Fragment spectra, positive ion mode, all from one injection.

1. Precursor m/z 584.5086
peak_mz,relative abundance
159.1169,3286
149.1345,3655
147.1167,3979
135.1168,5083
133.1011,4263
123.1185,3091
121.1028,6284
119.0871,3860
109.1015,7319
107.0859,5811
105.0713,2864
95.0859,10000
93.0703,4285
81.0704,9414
Low-mass fragments fit 109.1015 C8H13+, 107.0859 C8H11+, 95.0859 C7H11+, 93.0703 C7H9+, 81.0704 C6H9+. RT 382 s.

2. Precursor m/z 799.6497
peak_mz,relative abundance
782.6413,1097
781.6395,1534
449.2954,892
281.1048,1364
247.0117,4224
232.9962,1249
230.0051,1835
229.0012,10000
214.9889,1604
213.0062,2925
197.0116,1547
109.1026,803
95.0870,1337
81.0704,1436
Precursor loses H2O to 781.6395. Low-mass fragments fit 81.0704 C6H9+. RT 384 s.

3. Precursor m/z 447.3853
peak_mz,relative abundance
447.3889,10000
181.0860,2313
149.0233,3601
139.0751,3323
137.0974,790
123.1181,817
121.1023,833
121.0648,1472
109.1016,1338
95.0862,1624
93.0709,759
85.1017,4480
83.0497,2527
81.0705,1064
Low-mass fragments fit 137.0974 C9H13O+, 123.1181 C9H15+, 109.1016 C8H13+, 95.0862 C7H11+, 93.0709 C7H9+, 85.1017 C6H13+, 83.0497 C5H7O+, 81.0705 C6H9+. Ranked ion formulas (unconfirmed): C26H55O3S+ (89% of fragment height). RT 382 s.

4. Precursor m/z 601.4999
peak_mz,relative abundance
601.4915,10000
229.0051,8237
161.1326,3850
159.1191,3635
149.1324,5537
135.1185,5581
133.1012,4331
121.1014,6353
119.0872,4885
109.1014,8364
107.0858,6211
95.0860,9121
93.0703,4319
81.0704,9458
Low-mass fragments fit 161.1326 C12H17+, 149.1324 C11H17+, 109.1014 C8H13+, 107.0858 C8H11+, 95.0860 C7H11+, 93.0703 C7H9+, 81.0704 C6H9+. RT 381 s.

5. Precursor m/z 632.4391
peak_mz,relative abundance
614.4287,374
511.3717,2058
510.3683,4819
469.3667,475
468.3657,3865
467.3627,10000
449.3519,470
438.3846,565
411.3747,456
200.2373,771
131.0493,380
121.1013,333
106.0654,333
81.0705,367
Unknown. RT 385 s.

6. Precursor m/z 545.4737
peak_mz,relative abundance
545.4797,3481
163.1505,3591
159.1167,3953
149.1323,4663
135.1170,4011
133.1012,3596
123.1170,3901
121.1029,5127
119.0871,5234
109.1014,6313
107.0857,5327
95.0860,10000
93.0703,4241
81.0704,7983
Low-mass fragments fit 149.1323 C11H17+, 123.1170 C9H15+, 109.1014 C8H13+, 107.0857 C8H11+, 95.0860 C7H11+, 93.0703 C7H9+, 81.0704 C6H9+. RT 383 s.

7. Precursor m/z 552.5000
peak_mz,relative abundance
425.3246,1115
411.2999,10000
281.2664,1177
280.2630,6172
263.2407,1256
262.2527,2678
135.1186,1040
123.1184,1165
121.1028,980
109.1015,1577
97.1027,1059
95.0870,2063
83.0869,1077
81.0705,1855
Low-mass fragments fit 109.1015 C8H13+, 81.0705 C6H9+. RT 382 s.

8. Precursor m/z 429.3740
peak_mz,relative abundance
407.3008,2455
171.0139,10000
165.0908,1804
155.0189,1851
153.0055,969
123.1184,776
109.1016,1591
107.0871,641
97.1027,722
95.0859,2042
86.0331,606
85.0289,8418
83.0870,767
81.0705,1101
Low-mass fragments fit 109.1016 C8H13+, 95.0859 C7H11+, 85.0289 C4H5O2+, 81.0705 C6H9+. RT 382 s.

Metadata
Species named by the depositors: Homo sapiens
Mass spectrometer: Q Exactive
Preparation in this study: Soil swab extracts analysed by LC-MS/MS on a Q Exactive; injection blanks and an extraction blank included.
Time: 10 days since placement
Material: soil beneath corpse left hip
Setting: pine forest
Health: post rupture
Treatment: corpse decomposition
Data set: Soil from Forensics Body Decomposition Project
